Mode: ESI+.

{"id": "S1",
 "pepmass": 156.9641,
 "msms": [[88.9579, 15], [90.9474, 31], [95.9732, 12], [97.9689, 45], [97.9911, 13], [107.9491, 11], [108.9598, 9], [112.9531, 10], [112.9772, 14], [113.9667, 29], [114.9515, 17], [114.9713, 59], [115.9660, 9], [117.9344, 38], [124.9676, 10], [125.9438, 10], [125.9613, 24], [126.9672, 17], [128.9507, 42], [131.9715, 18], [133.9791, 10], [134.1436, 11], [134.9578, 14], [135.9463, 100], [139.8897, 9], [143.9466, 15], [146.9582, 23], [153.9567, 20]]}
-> Reads as inorganic or metal-containing ion. Elutes at 899 s.

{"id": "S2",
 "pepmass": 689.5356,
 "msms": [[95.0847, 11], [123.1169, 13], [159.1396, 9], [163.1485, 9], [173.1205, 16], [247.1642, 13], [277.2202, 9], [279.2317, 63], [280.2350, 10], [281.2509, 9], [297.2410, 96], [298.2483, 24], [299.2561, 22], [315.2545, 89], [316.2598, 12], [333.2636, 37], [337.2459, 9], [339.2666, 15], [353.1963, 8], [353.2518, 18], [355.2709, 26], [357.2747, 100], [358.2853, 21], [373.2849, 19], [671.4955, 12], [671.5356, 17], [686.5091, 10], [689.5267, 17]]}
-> Small ions: 163.1485 C12H19+, 123.1169 C9H15+. Elutes at 624 s.

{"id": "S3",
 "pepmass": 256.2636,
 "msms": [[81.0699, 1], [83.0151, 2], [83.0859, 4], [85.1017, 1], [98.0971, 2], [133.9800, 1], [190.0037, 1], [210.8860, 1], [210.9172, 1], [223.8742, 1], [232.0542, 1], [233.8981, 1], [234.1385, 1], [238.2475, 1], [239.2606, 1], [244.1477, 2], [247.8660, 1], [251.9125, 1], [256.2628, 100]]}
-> Ion formula probably C16H34NO+. Elutes at 638 s.

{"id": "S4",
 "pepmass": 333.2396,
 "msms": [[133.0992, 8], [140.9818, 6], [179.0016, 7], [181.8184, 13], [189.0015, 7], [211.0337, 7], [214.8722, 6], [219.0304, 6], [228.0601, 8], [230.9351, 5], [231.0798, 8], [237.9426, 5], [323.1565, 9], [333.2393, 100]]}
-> Ion formula probably C19H34NaO3+. This ion alone may not settle the call. Elutes at 570 s.

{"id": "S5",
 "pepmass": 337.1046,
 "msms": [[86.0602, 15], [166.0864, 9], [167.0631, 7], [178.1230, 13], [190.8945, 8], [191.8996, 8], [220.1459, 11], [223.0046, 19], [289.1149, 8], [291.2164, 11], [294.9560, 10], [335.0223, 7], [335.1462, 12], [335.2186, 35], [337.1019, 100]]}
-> Small ions: 166.0864 C9H12NO2+, 86.0602 C4H8NO+. Elutes at 827 s.

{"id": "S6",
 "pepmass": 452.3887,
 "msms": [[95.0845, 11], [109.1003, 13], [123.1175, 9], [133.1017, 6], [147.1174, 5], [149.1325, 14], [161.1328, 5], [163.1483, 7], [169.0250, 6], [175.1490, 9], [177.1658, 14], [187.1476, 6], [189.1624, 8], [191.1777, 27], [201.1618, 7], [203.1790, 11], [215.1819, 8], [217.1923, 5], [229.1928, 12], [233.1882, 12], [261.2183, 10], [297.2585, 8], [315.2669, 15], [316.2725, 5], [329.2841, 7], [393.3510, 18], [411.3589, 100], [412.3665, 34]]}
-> Ion formula C31H50NO+; adduct and structure open. This ion alone may not settle the call. Elutes at 571 s.

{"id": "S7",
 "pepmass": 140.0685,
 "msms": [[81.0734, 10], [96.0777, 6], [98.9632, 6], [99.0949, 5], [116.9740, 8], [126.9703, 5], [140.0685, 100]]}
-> Ion formula probably C5H11NNaO2+. This ion alone may not settle the call. Elutes at 575 s.

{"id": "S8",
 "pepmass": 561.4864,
 "msms": [[81.0701, 3], [95.0860, 4, "C7H11+"], [97.1018, 5, "C7H13+"], [123.0782, 3], [145.0852, 100, "C7H13O3+"], [155.0090, 9], [175.1352, 7], [207.1691, 5], [245.2406, 4], [263.2363, 7, "C18H31O+"], [281.0773, 25], [282.0816, 4], [525.4625, 4], [547.3367, 17], [558.3837, 4], [559.3771, 8], [561.4843, 12, "C36H65O4+ (precursor)"]]}
-> Ion formula C36H65O4+; adduct and structure open. A better scan would help confirm this. Elutes at 577 s.

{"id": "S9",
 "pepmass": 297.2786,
 "msms": [[81.0697, 10, "C6H9+"], [83.0863, 22, "C6H11+"], [85.1032, 11], [95.0851, 11, "C7H11+"], [97.0660, 9], [97.1005, 17, "C7H13+"], [107.0862, 12, "C8H11+ loss of C11H26O2"], [109.1001, 14, "C8H13+ loss of C11H24O2"], [121.1008, 11, "C9H13+ loss of C10H24O2"], [125.1327, 7, "C9H17+ loss of C10H20O2"], [126.1380, 5], [135.1179, 22], [137.1324, 8, "C10H17+ loss of C9H20O2"], [139.1114, 6, "C9H15O+ loss of C10H22O"], [139.1485, 5, "C10H19+ loss of C9H18O2"], [149.1327, 18, "C11H17+ loss of C8H20O2"], [151.1448, 5], [153.1258, 9], [163.1479, 11, "C12H19+ loss of C7H18O2"], [177.1665, 5], [181.1603, 5], [185.1576, 8], [191.1766, 9], [247.2433, 64], [248.2489, 7], [265.2523, 100, "C18H33O+ loss of CH4O"], [266.2582, 16], [297.2785, 95, "C19H37O2+ (precursor)"]]}
-> Likely formula C19H36O2 ([M+H]+, ion C19H37O2+). Likely class: Fatty Acyls. Elutes at 577 s.

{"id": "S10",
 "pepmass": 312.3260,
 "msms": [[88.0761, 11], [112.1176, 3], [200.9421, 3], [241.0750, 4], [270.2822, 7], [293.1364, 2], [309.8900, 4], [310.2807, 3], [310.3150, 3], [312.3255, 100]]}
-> Ion formula C20H42NO+; adduct and structure open. Elutes at 647 s.

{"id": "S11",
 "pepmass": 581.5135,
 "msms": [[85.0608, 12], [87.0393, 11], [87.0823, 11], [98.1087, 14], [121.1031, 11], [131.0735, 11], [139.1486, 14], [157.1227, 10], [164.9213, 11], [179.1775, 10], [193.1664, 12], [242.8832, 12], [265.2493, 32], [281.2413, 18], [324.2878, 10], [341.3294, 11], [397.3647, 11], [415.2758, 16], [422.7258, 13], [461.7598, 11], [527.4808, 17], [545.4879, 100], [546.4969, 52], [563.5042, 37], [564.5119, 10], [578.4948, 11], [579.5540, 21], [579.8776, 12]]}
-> Ion formula probably C36H69O5+. Elutes at 761 s.

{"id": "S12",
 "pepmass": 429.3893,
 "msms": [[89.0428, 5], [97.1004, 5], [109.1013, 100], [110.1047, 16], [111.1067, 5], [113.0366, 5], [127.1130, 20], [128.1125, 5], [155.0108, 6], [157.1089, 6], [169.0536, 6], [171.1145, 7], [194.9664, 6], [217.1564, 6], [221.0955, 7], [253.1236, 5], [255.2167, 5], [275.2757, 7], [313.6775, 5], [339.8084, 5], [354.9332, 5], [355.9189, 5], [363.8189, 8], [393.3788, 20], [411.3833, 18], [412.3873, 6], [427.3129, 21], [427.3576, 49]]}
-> Small ions: 109.1013 C8H13+, 97.1004 C7H13+. Elutes at 681 s.

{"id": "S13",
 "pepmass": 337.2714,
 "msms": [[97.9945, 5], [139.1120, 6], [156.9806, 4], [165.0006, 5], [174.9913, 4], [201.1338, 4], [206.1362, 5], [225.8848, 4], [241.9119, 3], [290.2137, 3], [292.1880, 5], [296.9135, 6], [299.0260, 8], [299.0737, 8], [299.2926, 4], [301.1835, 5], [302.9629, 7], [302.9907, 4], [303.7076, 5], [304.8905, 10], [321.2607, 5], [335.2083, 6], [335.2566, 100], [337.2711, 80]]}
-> Ion formula probably C19H38NaO3+. This ion alone may not settle the call. Elutes at 597 s.

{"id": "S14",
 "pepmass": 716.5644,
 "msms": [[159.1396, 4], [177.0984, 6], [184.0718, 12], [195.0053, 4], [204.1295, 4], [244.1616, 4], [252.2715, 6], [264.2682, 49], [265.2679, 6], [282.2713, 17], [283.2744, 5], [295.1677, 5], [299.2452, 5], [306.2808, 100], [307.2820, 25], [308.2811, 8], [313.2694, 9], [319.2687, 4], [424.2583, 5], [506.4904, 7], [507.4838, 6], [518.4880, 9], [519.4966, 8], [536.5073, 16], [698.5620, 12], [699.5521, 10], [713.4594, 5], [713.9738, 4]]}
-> Ion formula C40H78NO9+; adduct and structure open. A better scan would help confirm this. Elutes at 729 s.

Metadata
Organism: Mus musculus
Acquired on: Bruker impact HD (Q-TOF)
Preparation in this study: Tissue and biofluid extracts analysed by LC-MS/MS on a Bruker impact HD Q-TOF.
Time: embryonic day 17.5
Treatment: saline (vehicle control)
Study: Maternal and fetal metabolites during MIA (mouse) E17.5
